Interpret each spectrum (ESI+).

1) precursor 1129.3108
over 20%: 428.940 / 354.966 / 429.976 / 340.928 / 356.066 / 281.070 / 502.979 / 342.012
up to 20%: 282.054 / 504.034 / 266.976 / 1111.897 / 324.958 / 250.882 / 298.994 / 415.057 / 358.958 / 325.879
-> Reads as siloxane background ion. This scan alone may not settle the call. It comes off at 25.4 min.

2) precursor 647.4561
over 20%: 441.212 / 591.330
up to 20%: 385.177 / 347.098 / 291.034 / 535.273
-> The ion is C42H64O3P+. This scan alone may not settle the call. It comes off at 24.4 min.

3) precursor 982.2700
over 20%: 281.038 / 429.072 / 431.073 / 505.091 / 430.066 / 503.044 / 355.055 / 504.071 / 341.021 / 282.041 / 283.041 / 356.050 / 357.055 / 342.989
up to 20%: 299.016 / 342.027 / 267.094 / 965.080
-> Reads as siloxane background ion. This scan alone may not settle the call. It comes off at 24.4 min.

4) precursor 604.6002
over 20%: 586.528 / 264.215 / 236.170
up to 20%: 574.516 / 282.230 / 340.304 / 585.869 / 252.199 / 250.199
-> The ion is C40H78NO2+. This scan alone may not settle the call. Some main peaks are unassigned, so the spectrum may be mixed. It comes off at 24.3 min.

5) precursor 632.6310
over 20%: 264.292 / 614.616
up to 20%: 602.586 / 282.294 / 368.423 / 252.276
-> The ion is C42H82NO2+. This scan alone may not settle the call. It comes off at 25.1 min.

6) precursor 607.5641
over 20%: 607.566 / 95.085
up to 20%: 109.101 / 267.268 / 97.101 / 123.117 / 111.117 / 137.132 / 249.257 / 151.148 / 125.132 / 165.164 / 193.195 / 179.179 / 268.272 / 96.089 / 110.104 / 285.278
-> The ion is C39H75O4+. It comes off at 24.8 min.
Annotated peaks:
  m/z 95.085 C7H11+
  m/z 97.101 C7H13+
  m/z 109.101 C8H13+
  m/z 111.117 C8H15+
  m/z 123.117 C9H15+
  m/z 125.132 C9H17+
  m/z 137.132 C10H17+
  m/z 151.148 C11H19+
  m/z 165.164 C12H21+
  m/z 193.195 C14H25+
  m/z 249.257 C18H33+
  m/z 267.268 C18H35O+
  m/z 607.566 C39H75O4+ (precursor)

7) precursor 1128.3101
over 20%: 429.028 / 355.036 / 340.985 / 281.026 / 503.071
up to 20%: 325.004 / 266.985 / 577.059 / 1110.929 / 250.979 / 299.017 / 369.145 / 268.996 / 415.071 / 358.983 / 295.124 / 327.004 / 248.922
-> Reads as siloxane background ion. This scan alone may not settle the call. It comes off at 25.4 min.

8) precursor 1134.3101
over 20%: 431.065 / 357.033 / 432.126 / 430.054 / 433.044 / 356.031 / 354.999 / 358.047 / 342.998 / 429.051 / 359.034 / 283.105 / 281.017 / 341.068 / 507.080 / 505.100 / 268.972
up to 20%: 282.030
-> Reads as siloxane background ion. This scan alone may not settle the call. It comes off at 25.4 min.

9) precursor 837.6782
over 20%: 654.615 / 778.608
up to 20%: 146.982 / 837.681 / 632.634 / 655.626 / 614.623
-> Likely the lipid SM 42:1;O2 (C47H95N2O6P, [M+Na]+). It comes off at 24.0 min.
Annotated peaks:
  m/z 146.982 C2H5NaO4P+
  m/z 778.608 C44H86NNaO6P+ loss of C3H9N
  m/z 837.681 C47H95N2NaO6P+ (precursor)

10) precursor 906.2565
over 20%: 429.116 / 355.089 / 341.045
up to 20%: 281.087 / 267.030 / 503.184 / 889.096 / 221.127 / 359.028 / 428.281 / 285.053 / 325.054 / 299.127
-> Reads as siloxane background ion. This scan alone may not settle the call. It comes off at 24.0 min.

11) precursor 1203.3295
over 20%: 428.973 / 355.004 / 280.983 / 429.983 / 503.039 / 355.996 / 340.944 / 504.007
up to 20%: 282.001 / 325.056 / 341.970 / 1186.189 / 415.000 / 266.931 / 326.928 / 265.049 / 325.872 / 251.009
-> Reads as siloxane background ion. This scan alone may not settle the call. It comes off at 25.6 min.

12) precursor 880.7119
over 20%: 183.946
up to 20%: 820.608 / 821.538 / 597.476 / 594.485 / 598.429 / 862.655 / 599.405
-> The ion is C52H99NO7P+. This scan alone may not settle the call. Some main peaks are unassigned, so the spectrum may be mixed. It comes off at 24.7 min.

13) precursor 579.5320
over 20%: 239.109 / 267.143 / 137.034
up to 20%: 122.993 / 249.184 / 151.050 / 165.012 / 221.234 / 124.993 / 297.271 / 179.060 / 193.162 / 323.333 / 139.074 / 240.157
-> The ion is C37H71O4+. This scan alone may not settle the call. It comes off at 24.0 min.

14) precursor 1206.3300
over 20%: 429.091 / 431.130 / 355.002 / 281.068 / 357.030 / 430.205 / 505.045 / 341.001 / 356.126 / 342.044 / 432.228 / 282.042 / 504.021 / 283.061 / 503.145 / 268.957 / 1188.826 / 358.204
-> Reads as siloxane background ion. This scan alone may not settle the call. It comes off at 25.7 min.

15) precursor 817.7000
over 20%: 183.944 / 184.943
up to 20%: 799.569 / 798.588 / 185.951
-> Tentative composition C47H96N2O6P+. The selected precursor is its M+2 isotope peak. It comes off at 24.0 min.

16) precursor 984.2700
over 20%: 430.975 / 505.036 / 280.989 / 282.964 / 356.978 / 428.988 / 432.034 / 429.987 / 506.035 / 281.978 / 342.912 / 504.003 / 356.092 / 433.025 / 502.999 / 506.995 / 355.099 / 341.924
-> Reads as siloxane background ion. This scan alone may not settle the call. It comes off at 24.4 min.

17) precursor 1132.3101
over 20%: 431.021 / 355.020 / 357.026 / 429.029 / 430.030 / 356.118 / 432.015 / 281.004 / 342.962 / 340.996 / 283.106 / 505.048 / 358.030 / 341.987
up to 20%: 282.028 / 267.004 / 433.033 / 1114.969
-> Reads as siloxane background ion. This scan alone may not settle the call. It comes off at 25.3 min.

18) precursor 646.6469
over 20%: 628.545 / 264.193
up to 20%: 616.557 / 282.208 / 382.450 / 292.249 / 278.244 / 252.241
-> The ion is C43H84NO2+. This scan alone may not settle the call. Some main peaks are unassigned, so the spectrum may be mixed. It comes off at 25.5 min.

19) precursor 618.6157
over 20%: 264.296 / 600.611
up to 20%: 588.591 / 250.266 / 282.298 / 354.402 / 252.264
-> Tentative composition C41H80NO2+. This scan alone may not settle the call. Some main peaks are unassigned, so the spectrum may be mixed. It comes off at 24.7 min.

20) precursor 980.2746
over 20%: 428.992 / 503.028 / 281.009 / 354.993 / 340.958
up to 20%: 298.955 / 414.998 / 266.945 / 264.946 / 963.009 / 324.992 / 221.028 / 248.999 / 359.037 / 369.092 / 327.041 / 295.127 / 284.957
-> Reads as siloxane background ion. This scan alone may not settle the call. It comes off at 24.5 min.

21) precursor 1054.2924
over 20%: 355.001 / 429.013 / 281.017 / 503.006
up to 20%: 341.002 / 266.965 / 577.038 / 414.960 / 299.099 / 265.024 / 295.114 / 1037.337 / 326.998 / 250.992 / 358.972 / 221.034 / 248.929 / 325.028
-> Reads as siloxane background ion. This scan alone may not settle the call. It comes off at 25.0 min.

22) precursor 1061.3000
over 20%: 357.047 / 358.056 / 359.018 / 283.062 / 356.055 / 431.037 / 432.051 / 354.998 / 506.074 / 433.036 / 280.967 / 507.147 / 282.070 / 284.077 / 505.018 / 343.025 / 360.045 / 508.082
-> Reads as siloxane background ion. This scan alone may not settle the call. It comes off at 25.0 min.

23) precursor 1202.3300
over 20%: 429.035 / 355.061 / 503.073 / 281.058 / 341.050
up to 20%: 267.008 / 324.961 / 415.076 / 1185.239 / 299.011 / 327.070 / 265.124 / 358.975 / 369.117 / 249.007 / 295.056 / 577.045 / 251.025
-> Reads as siloxane background ion. This scan alone may not settle the call. It comes off at 25.6 min.

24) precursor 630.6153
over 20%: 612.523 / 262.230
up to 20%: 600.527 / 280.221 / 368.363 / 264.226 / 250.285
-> Tentative composition C42H80NO2+. This scan alone may not settle the call. Some main peaks are unassigned, so the spectrum may be mixed. It comes off at 24.5 min.

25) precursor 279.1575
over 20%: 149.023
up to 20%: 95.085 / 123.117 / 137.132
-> Tentatively Dibutyl phthalate, CCCCOC(=O)c1ccccc1C(=O)OCCCC or a related isomer (C16H22O4, [M+H]+). Likely class: Benzene and substituted derivatives. It comes off at 25.2 min.
Annotated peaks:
  m/z 149.023 C8H5O3+
Possible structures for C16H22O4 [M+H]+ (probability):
  0.52 Dibutyl phthalate, CCCCOC(=O)c1ccccc1C(=O)OCCCC
  0.07 Diisobutyl phthalate, CC(C)COC(=O)c1ccccc1C(=O)OCC(C)C
  0.05 MEHP, CCCCC(CC)COC(=O)c1ccccc1C(=O)O
  0.36 not listed

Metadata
Organism or sample type: Homo sapiens
Mass spectrometer: LTQ Velos ETD
Method: LC-MS/MS lipidomics, positive mode
Material: blood plasma
Clinical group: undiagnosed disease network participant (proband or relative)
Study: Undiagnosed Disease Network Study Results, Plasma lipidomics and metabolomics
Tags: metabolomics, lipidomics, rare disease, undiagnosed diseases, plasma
